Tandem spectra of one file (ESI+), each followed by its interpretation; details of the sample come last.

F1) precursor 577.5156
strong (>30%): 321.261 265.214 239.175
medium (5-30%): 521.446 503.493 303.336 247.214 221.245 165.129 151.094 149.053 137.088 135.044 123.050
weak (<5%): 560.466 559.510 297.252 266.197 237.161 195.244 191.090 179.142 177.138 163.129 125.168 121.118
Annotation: Composition C37H69O4+; not identified further. This scan alone may not settle the call. Eluted at 1554 s.

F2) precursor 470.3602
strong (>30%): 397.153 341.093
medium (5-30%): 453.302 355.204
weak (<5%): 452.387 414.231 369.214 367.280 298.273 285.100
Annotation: Composition C30H48NO3+; not identified further. This scan alone may not settle the call. Much of the strong signal is not assigned to this ion. Eluted at 1554 s.

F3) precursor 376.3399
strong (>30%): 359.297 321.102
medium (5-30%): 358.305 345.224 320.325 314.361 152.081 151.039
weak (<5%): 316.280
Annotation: Tentative composition C21H46NO4+. Much of the strong signal is not assigned to this ion. Eluted at 1555 s.

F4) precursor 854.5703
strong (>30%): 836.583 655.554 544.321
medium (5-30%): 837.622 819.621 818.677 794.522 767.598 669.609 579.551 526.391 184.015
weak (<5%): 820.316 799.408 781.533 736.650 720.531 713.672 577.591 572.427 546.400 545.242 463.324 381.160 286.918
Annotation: Tentative composition C43H85NO13P+. This scan alone may not settle the call. Confidence 0.72. Eluted at 1556 s.
Annotated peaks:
m/z 577.591 C39H77O2+
m/z 544.321 C24H51NO10P+
m/z 526.391 C26H56NO9+
m/z 184.015 C7H7NO3P+

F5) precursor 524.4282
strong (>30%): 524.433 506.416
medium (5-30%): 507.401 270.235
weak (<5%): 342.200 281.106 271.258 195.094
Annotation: Mass differences fit NH3 to 507.401. Eluted at 1558 s.

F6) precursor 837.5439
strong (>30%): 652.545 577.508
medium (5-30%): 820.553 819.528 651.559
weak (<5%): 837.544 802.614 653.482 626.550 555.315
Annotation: Tentative composition C46H79NO10P+. The selected precursor is its M+1 isotope peak. Eluted at 1559 s.

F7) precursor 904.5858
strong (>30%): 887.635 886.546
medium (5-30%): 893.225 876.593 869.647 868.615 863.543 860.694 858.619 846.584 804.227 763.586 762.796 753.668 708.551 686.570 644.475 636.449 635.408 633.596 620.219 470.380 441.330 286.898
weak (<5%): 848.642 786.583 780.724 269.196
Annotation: Tentative composition C47H87NO13P+. This scan alone may not settle the call. Much of the strong signal is not assigned to this ion. Eluted at 1561 s.

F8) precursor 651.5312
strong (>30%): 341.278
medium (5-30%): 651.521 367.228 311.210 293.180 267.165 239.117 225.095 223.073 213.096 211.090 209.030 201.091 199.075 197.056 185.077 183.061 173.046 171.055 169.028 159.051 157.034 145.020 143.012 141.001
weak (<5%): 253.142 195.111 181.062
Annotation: Composition C43H71O4+; not identified further. This scan alone may not settle the call. Much of the strong signal is not assigned to this ion. Eluted at 1563 s.

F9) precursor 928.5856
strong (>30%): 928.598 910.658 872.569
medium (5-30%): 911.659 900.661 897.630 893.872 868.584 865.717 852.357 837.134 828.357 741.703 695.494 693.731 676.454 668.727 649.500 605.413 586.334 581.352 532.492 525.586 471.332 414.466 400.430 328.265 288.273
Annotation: Tentative composition C49H87NO13P+. Much of the strong signal is not assigned to this ion. Eluted at 1563 s.

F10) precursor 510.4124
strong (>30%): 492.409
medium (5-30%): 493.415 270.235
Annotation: Tentative composition C30H56NO5+. This scan alone may not settle the call. Eluted at 1567 s.

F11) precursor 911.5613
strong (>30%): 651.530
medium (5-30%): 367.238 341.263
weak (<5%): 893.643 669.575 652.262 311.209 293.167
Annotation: Likely formula C49H83O13P ([M+H]+, ion C49H84O13P+). This scan alone may not settle the call. Confidence 0.72. Eluted at 1568 s.
Annotated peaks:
m/z 367.238 C21H36O3P+

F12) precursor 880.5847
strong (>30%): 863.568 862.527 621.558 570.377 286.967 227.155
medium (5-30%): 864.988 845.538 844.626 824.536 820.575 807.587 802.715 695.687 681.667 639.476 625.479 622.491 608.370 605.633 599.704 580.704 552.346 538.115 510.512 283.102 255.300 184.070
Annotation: Tentative composition C45H87NO13P+. This scan alone may not settle the call. Eluted at 1569 s.

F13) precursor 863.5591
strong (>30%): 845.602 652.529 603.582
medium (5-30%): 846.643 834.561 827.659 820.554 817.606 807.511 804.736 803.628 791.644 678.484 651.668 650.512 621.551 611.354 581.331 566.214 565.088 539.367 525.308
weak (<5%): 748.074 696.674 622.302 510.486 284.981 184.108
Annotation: Tentative composition C45H84O13P+. This scan alone may not settle the call. Eluted at 1572 s.

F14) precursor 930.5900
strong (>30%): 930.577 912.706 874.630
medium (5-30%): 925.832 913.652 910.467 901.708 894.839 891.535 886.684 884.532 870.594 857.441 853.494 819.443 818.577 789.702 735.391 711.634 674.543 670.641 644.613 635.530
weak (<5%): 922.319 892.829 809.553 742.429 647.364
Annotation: Tentative composition C49H87NO13P+. The selected precursor is its M+2 isotope peak. Eluted at 1573 s.

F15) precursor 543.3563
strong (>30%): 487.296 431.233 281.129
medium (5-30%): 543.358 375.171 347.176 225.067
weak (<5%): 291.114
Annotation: Likely formula C33H51O4P ([M+H]+, ion C33H52O4P+). Confidence 0.90. Eluted at 1579 s.
Annotated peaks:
m/z 543.358 C33H52O4P+ (precursor)
m/z 487.296 C29H44O4P+ loss of C4H8
m/z 431.233 C25H36O4P+ loss of C8H16
m/z 375.171 C21H28O4P+ loss of C12H24
m/z 347.176 C20H28O3P+ loss of C13H24O
m/z 281.129 C15H22O3P+
m/z 225.067 C11H14O3P+

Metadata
Source: Homo sapiens
MS platform: LTQ Orbitrap Velos
Preparation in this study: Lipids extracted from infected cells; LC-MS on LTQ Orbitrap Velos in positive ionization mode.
This injection: time: 0 h post-infection; strain: 2B4; dose: MOI 5; method: lipidomics, positive ionization, LTQ Orbitrap Velos; material: cells; treatment: icSARS-CoV infection
Study: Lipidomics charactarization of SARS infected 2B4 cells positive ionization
